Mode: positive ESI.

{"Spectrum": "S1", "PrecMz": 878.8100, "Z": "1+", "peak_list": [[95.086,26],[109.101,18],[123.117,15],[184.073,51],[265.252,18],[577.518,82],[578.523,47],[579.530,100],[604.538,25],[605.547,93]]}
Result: Small ions: 123.117 C9H15+, 109.101 C8H13+, 95.086 C7H11+. tR 74.7 min.

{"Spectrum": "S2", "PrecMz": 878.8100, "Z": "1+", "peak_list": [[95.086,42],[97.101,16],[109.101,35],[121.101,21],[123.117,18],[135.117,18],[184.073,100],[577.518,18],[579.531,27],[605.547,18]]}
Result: Small ions: 135.117 C10H15+, 123.117 C9H15+, 121.101 C9H13+, 109.101 C8H13+, 97.101 C7H13+, 95.086 C7H11+. tR 75.7 min.

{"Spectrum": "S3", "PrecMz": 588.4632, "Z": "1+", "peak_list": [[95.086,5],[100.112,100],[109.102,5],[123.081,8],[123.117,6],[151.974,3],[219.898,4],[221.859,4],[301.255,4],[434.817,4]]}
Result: Ion formula probably C36H62NO5+. A better scan would help confirm this. tR 76.2 min.
Peak assignments: 95.086 C7H11+; 100.112 C6H14N+; 109.102 C8H13+; 123.081 C8H11O+; 123.117 C9H15+

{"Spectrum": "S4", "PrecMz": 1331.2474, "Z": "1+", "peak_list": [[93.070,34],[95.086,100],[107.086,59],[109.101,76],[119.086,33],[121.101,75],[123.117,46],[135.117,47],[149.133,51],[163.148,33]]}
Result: Small ions: 163.148 C12H19+, 149.133 C11H17+, 135.117 C10H15+, 123.117 C9H15+, 121.101 C9H13+, 119.086 C9H11+, 109.101 C8H13+, 107.086 C8H11+, 95.086 C7H11+, 93.070 C7H9+. tR 75.2 min.

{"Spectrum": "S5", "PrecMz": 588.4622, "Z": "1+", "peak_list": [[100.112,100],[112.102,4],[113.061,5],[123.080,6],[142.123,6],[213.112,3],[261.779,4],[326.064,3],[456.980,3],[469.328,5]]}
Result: Ion formula probably C36H62NO5+. A better scan would help confirm this. tR 74.9 min.
Peak assignments: 100.112 C6H14N+; 113.061 C6H9O2+; 123.080 C8H11O+; 142.123 C8H16NO+

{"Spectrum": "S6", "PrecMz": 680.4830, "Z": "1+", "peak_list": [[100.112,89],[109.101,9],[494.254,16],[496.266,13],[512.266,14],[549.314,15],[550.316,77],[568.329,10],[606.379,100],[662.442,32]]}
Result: Small ions: 109.101 C8H13+, 100.112 C6H14N+. tR 75.8 min.

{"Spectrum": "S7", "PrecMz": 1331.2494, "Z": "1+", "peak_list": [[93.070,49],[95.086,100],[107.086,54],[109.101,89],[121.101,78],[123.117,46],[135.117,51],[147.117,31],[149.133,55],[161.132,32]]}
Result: Small ions: 161.132 C12H17+, 149.133 C11H17+, 147.117 C11H15+, 135.117 C10H15+, 123.117 C9H15+, 121.101 C9H13+, 109.101 C8H13+, 107.086 C8H11+, 95.086 C7H11+, 93.070 C7H9+. tR 75.2 min.

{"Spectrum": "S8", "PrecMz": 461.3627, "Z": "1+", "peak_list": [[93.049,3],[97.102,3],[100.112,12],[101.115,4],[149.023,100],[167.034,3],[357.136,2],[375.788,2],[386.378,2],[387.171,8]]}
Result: Ion C29H49O4+, likely [M+H]+ of C29H48O4; structure open. Class: Benzene and substituted derivatives. tR 77.3 min.
Peak assignments: 149.023 C8H5O3+
Candidates for C29H48O4 [M+H]+, with the chance of each: 1-O-decyl 2-O-undecyl benzene-1,2-dicarboxylate, CCCCCCCCCCCOC(=O)c1ccccc1C(=O)OCCCCCCCCCC, p=16%; 2-henicosoxycarbonylbenzoic acid, CCCCCCCCCCCCCCCCCCCCCOC(=O)c1ccccc1C(=O)O, p=10%; 2-O-heptan-2-yl 1-O-tetradecyl benzene-1,2-dicarboxylate, CCCCCCCCCCCCCCOC(=O)c1ccccc1C(=O)OC(C)CCCCC, p=3%; none of these, p=71%

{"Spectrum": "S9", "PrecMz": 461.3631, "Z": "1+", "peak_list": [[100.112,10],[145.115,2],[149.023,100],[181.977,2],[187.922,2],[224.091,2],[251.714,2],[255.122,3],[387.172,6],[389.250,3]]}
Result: Ion C29H49O4+, likely [M+H]+ of C29H48O4; structure open. Class: Benzene and substituted derivatives. tR 78.3 min.
Peak assignments: 149.023 C8H5O3+
Candidates for C29H48O4 [M+H]+, with the chance of each: 1-O-decyl 2-O-undecyl benzene-1,2-dicarboxylate, CCCCCCCCCCCOC(=O)c1ccccc1C(=O)OCCCCCCCCCC, p=16%; 2-henicosoxycarbonylbenzoic acid, CCCCCCCCCCCCCCCCCCCCCOC(=O)c1ccccc1C(=O)O, p=10%; 2-O-heptan-2-yl 1-O-tetradecyl benzene-1,2-dicarboxylate, CCCCCCCCCCCCCCOC(=O)c1ccccc1C(=O)OC(C)CCCCC, p=3%; none of these, p=71%

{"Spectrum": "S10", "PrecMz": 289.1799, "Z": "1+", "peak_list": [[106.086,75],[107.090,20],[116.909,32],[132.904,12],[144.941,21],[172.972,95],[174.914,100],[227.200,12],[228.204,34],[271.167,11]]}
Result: Ion formula probably C18H25O3+. A better scan would help confirm this. Some main peaks are unassigned, so the spectrum may be mixed. tR 75.1 min.

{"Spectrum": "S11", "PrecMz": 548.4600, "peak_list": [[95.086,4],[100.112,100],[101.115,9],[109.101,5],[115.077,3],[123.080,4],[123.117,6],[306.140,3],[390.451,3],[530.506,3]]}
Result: Small ions: 123.117 C9H15+, 109.101 C8H13+, 100.112 C6H14N+. tR 75.0 min.

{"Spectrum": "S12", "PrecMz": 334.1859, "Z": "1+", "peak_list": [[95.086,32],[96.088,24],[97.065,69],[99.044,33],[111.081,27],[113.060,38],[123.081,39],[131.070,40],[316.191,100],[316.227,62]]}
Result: Ion formula probably C15H28NO7+. The call may need more than this one scan. tR 76.5 min.

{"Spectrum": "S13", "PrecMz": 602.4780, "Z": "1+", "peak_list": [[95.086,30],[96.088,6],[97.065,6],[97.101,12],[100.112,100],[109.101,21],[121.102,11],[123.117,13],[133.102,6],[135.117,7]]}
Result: Candidate ion formulas, none certain: C37H64NO5+ 0.84. Assuming C37H64NO5+: peaks explained: 135.117 C10H15+, 133.102 C10H13+, 123.117 C9H15+, 121.102 C9H13+, 109.101 C8H13+, 97.101 C7H13+, 97.065 C6H9O+, 95.086 C7H11+. tR 75.8 min.

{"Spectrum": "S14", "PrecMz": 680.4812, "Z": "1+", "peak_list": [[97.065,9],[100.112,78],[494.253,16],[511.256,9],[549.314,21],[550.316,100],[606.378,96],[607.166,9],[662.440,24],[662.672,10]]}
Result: Small ions: 100.112 C6H14N+, 97.065 C6H9O+. tR 77.7 min.

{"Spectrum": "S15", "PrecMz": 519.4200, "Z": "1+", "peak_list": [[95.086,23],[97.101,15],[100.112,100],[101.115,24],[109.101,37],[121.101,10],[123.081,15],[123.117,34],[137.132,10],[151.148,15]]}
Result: Small ions: 151.148 C11H19+, 137.132 C10H17+, 123.117 C9H15+, 123.081 C8H11O+, 121.101 C9H13+, 109.101 C8H13+, 100.112 C6H14N+, 97.101 C7H13+, 95.086 C7H11+. tR 75.0 min.

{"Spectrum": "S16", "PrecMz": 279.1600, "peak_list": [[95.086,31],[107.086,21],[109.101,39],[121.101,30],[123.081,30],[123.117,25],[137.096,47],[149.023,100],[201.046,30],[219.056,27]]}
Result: Ion formula probably C16H23O4+. tR 75.6 min.
Peak assignments: 95.086 C7H11+; 107.086 C8H11+; 109.101 C8H13+; 121.101 C9H13+; 123.081 C8H11O+; 123.117 C9H15+; 137.096 C9H13O+; 149.023 C8H5O3+

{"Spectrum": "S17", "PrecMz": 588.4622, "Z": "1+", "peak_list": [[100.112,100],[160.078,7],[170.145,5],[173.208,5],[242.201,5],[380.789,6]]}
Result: Ion formula probably C36H62NO5+. A better scan would help confirm this. tR 77.2 min.
Peak assignments: 100.112 C6H14N+

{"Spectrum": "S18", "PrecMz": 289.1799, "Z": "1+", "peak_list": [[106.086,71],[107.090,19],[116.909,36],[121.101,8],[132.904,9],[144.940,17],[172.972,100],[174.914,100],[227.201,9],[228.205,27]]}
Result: Ion formula probably C18H25O3+. A better scan would help confirm this. Some main peaks are unassigned, so the spectrum may be mixed. tR 76.7 min.

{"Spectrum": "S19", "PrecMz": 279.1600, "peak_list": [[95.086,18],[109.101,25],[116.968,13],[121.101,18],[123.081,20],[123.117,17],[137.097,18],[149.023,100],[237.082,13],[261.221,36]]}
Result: Ion formula probably C16H23O4+. Class: Benzene and substituted derivatives. tR 77.6 min.
Peak assignments: 95.086 C7H11+; 109.101 C8H13+; 121.101 C9H13+; 123.081 C8H11O+; 123.117 C9H15+; 137.097 C9H13O+; 149.023 C8H5O3+

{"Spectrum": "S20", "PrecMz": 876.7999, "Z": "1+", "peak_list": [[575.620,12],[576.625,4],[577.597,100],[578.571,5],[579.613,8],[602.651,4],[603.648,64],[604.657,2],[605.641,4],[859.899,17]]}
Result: Composition C55H106NO6+; not identified further. A better scan would help confirm this. tR 75.3 min.

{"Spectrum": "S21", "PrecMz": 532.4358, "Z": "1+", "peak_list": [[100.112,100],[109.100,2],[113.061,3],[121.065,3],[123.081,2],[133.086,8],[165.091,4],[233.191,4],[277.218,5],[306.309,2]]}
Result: Ion formula probably C33H58NO4+. A better scan would help confirm this. tR 77.6 min.
Peak assignments: 100.112 C6H14N+; 277.218 C18H29O2+

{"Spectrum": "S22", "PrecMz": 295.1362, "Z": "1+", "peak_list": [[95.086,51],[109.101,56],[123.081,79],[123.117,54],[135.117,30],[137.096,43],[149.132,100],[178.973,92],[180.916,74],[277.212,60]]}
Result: Small ions: 149.132 C11H17+, 137.096 C9H13O+, 135.117 C10H15+, 123.117 C9H15+, 123.081 C8H11O+, 109.101 C8H13+, 95.086 C7H11+. tR 76.5 min.

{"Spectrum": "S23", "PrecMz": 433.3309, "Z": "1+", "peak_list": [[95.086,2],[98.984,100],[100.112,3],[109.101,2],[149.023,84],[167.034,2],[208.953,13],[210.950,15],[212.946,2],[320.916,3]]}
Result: Ion formula probably C27H45O4+. Some main peaks are unassigned, so the spectrum may be mixed. tR 75.3 min.

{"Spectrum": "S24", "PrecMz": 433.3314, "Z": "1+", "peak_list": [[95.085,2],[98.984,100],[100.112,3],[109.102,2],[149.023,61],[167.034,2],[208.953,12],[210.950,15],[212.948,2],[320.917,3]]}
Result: Ion formula probably C27H45O4+. Some main peaks are unassigned, so the spectrum may be mixed. tR 77.3 min.

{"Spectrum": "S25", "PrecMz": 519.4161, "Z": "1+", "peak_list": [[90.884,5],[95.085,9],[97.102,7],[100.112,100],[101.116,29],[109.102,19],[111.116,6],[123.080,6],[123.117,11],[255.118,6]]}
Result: Small ions: 123.117 C9H15+, 111.116 C8H15+, 109.102 C8H13+, 100.112 C6H14N+, 97.102 C7H13+, 95.085 C7H11+. tR 76.7 min.

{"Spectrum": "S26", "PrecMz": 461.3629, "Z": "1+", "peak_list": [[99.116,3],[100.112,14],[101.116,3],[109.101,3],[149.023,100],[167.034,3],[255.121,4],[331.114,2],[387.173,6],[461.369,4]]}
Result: Ion C29H49O4+, likely [M+H]+ of C29H48O4; structure open. Class: Benzene and substituted derivatives. tR 76.3 min.
Peak assignments: 149.023 C8H5O3+; 461.369 C29H49O4+ (precursor)
Candidates for C29H48O4 [M+H]+, with the chance of each: 1-O-decyl 2-O-undecyl benzene-1,2-dicarboxylate, CCCCCCCCCCCOC(=O)c1ccccc1C(=O)OCCCCCCCCCC, p=16%; 2-henicosoxycarbonylbenzoic acid, CCCCCCCCCCCCCCCCCCCCCOC(=O)c1ccccc1C(=O)O, p=10%; 2-O-heptan-2-yl 1-O-tetradecyl benzene-1,2-dicarboxylate, CCCCCCCCCCCCCCOC(=O)c1ccccc1C(=O)OC(C)CCCCC, p=3%; none of these, p=71%

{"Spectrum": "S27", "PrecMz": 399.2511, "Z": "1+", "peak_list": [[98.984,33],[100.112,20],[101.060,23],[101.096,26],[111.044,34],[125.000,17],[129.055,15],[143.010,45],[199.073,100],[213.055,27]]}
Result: Likely Tri(butoxyethyl)phosphate, CCCCOCCOP(=O)(OCCOCCCC)OCCOCCCC or a close isomer (C18H39O7P, [M+H]+). Class: Organic phosphoric acids and derivatives. tR 77.9 min.
Peak assignments: 98.984 H4O4P+; 101.060 C5H9O2+; 101.096 C6H13O+; 111.044 C6H7O2+; 125.000 C2H6O4P+; 129.055 C6H9O3+; 143.010 C2H8O5P+; 199.073 C6H16O5P+
Candidates for C18H39O7P [M+H]+, with the chance of each: Tri(butoxyethyl)phosphate, CCCCOCCOP(=O)(OCCOCCCC)OCCOCCCC, p=40%; none of these, p=60%

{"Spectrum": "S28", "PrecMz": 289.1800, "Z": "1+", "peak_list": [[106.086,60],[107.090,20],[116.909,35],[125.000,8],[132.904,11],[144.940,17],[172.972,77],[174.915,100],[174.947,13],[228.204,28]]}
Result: No annotation. tR 78.2 min.

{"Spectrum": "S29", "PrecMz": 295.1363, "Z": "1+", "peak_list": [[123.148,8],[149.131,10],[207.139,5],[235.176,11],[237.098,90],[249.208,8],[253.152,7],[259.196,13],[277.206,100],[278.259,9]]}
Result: Likely siloxane background ion. A better scan would help confirm this. tR 77.6 min.

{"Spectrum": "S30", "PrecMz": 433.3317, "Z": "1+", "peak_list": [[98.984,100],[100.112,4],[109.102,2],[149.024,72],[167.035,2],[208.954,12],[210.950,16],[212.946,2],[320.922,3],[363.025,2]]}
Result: Ion formula probably C27H45O4+. Some main peaks are unassigned, so the spectrum may be mixed. tR 76.3 min.

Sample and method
Source: Mus musculus
Mass spectrometer: LTQ Orbitrap Velos
Method: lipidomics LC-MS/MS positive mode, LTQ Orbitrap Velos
Material: lung
Time: 4 days
Dataset: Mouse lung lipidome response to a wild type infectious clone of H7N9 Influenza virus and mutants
